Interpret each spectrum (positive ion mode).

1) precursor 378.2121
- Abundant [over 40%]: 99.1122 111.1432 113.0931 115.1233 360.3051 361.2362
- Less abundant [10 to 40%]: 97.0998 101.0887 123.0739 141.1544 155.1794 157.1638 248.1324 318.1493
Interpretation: By mass alone: 155.1794 C11H23+, 115.1233 C6H15N2+. Formula: undetermined. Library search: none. Retention time: 11.6 min.

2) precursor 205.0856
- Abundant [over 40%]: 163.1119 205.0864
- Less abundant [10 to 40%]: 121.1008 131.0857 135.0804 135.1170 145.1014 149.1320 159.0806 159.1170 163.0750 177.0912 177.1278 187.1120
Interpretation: Neutral losses: CO to 177.0912, C2H2O to 163.0750, CH2O2 to 159.0806, C2H2O3 to 131.0857. Ion formula probably C12H13O3+. This scan alone may not settle the call. Retention time: 11.4 min.

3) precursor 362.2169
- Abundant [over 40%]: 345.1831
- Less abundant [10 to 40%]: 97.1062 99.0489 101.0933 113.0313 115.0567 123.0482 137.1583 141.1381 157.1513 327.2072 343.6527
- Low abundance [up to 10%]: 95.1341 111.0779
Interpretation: Composition C17H32NO7+; not identified further. This scan alone may not settle the call. Some main peaks are unassigned, so the spectrum may be mixed. Retention time: 11.4 min.

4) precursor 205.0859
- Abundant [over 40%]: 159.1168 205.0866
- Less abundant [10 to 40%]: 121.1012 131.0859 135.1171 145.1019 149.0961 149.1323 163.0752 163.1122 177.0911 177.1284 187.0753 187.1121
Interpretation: Neutral losses: H2O to 187.0753, CO to 177.0911, C2H2O to 163.0752, C2H2O3 to 131.0859. Ion formula probably C12H13O3+. This scan alone may not settle the call. Retention time: 12.0 min.

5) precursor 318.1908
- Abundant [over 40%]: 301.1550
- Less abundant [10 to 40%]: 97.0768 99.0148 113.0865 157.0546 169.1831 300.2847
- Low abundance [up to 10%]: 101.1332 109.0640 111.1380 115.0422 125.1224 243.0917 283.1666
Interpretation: Composition C15H28NO6+; not identified further. This scan alone may not settle the call. Retention time: 12.1 min.

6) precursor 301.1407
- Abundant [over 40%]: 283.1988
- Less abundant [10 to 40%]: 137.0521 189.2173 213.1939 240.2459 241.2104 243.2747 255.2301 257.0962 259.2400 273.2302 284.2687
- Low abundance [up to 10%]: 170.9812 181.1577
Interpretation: Ion formula probably C16H22NaO4+. Some main peaks are unassigned, so the spectrum may be mixed. Retention time: 12.0 min.

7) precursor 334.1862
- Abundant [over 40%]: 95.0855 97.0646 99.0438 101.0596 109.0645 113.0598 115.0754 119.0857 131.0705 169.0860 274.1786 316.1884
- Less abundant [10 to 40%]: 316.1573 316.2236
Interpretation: Ion formula probably C15H28NO7+. This spectrum alone may not be enough to confirm it. Retention time: 12.0 min.

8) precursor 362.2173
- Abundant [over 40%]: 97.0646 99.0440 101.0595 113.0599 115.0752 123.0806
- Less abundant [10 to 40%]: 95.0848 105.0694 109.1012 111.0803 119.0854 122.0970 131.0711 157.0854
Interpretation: Composition C17H32NO7+; not identified further. This scan alone may not settle the call. Retention time: 11.9 min.

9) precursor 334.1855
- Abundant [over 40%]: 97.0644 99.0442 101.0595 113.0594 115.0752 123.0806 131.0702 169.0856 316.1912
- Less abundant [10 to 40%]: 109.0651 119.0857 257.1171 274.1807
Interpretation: Likely formula C15H24O7 ([M+NH4]+, ion C15H28NO7+). This scan alone may not settle the call. Retention time: 11.6 min.

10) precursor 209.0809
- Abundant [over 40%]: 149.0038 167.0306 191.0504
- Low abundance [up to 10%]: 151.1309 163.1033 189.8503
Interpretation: Likely siloxane background ion. This scan alone may not settle the call. Retention time: 12.0 min.

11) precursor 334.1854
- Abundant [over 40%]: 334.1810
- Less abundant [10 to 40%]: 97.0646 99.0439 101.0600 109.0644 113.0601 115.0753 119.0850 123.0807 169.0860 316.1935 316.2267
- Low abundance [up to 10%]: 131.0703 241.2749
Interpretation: Formula candidates: C15H28NO7+ (73% of fragment height). Assuming C15H28NO7+: peaks explained: 123.0807 C8H11O+, 115.0753 C6H11O2+, 99.0439 C5H7O2+, 97.0646 C6H9O+. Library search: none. Retention time: 11.4 min.

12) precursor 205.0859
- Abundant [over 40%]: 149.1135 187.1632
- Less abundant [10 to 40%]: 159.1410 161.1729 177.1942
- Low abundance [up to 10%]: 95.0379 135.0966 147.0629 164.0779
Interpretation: Ion formula probably C12H13O3+. This scan alone may not settle the call. Some main peaks are unassigned, so the spectrum may be mixed. Retention time: 12.0 min.

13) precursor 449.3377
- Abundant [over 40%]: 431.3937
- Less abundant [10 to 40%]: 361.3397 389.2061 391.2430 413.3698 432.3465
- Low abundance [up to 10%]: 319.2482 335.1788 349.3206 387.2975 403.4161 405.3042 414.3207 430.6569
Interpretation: Ion formula probably C26H45N2O4+. This scan alone may not settle the call. Some main peaks are unassigned, so the spectrum may be mixed. Retention time: 11.7 min.

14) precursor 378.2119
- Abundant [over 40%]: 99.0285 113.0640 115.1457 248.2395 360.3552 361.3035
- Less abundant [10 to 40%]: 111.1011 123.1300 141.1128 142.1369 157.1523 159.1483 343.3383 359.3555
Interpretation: Formula: undetermined. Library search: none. Retention time: 11.8 min.

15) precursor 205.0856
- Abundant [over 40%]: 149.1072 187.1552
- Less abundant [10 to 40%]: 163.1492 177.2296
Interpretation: Ion formula probably C12H13O3+. This scan alone may not settle the call. Some main peaks are unassigned, so the spectrum may be mixed. Retention time: 11.4 min.

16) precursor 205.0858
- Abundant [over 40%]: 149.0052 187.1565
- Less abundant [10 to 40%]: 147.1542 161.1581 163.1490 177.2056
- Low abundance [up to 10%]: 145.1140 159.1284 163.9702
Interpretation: Ion formula probably C12H13O3+. This scan alone may not settle the call. Some main peaks are unassigned, so the spectrum may be mixed. Retention time: 11.6 min.

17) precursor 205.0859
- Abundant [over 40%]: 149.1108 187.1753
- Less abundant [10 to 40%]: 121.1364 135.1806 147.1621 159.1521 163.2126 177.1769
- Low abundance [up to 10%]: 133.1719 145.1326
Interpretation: Ion formula probably C12H13O3+. This scan alone may not settle the call. Some main peaks are unassigned, so the spectrum may be mixed. Retention time: 11.8 min.

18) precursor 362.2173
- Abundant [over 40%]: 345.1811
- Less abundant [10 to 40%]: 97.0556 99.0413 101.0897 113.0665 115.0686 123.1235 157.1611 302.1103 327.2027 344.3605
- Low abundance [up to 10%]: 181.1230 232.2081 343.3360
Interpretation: Composition C17H32NO7+; not identified further. This scan alone may not settle the call. Some main peaks are unassigned, so the spectrum may be mixed. Retention time: 12.0 min.

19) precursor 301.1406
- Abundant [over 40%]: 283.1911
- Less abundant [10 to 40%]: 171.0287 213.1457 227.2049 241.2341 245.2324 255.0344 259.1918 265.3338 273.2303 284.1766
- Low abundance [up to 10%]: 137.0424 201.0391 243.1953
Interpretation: Ion formula probably C16H22NaO4+. Some main peaks are unassigned, so the spectrum may be mixed. Retention time: 11.6 min.

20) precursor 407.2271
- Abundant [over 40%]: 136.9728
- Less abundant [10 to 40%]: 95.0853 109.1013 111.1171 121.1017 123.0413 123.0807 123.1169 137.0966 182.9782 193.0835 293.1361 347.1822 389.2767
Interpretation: By mass alone: 137.0966 C9H13O+, 123.1169 C9H15+, 123.0807 C8H11O+, 121.1017 C9H13+, 111.1171 C8H15+, 109.1013 C8H13+, 95.0853 C7H11+. Formula: undetermined. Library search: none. Retention time: 11.7 min.

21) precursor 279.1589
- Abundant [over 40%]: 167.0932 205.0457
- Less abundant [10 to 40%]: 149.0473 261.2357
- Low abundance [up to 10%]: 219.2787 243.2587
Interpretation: Composition C16H23O4+; not identified further. This scan alone may not settle the call. Some main peaks are unassigned, so the spectrum may be mixed. Retention time: 11.8 min.

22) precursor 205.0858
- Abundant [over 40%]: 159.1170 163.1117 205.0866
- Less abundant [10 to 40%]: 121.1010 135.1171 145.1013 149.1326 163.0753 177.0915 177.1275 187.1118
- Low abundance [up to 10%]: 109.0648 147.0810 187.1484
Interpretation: Neutral losses: CO to 177.0915, C2H2O to 163.0753. Ion formula probably C12H13O3+. This scan alone may not settle the call. Retention time: 11.6 min.

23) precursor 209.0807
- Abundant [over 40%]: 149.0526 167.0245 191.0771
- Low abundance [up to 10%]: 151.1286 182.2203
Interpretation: Composition C11H13O4+; not identified further. This scan alone may not settle the call. Some main peaks are unassigned, so the spectrum may be mixed. Retention time: 11.8 min.

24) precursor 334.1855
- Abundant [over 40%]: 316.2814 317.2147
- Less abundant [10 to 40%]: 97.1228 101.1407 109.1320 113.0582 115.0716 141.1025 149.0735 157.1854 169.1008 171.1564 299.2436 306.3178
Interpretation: Composition C15H28NO7+; not identified further. This scan alone may not settle the call. Some main peaks are unassigned, so the spectrum may be mixed. Retention time: 11.7 min.

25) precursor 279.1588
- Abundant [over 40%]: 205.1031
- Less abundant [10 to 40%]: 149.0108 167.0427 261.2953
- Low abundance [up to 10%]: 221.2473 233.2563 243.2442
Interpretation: Composition C16H23O4+; not identified further. This scan alone may not settle the call. Some main peaks are unassigned, so the spectrum may be mixed. Retention time: 11.6 min.

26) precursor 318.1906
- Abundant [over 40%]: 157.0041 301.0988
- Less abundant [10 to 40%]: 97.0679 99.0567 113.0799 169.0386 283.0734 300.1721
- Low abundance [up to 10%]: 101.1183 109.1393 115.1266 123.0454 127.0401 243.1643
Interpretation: Composition C15H28NO6+; not identified further. This scan alone may not settle the call. Some main peaks are unassigned, so the spectrum may be mixed. Retention time: 11.7 min.

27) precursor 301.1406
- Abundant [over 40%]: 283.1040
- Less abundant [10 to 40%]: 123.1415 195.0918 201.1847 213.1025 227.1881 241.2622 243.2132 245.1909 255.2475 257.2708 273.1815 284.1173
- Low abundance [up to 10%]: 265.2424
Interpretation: Composition C16H22NaO4+; not identified further. This ion alone may not settle the call. Some main peaks are unassigned, so the spectrum may be mixed. Retention time: 11.4 min.

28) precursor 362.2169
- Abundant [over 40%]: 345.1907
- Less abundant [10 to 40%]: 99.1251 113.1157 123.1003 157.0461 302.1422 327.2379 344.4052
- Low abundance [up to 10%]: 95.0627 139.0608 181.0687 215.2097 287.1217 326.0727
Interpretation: Neutral losses: NH3 to 345.1907. Ion formula probably C17H32NO7+. This scan alone may not settle the call. Some main peaks are unassigned, so the spectrum may be mixed. Retention time: 11.8 min.

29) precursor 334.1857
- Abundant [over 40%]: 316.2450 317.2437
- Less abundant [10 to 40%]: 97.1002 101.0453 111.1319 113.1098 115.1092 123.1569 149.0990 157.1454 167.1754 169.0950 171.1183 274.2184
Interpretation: Composition C15H28NO7+; not identified further. This scan alone may not settle the call. Some main peaks are unassigned, so the spectrum may be mixed. Retention time: 11.8 min.

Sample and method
Species: Homo sapiens
Mass spectrometer: LTQ Orbitrap Velos
Material: hepatocarcinoma cell line cells
Time: 24 h
Extract: chloroform/methanol lipid phase (MPLEx)
Treatment: Ebola virus infection
Method: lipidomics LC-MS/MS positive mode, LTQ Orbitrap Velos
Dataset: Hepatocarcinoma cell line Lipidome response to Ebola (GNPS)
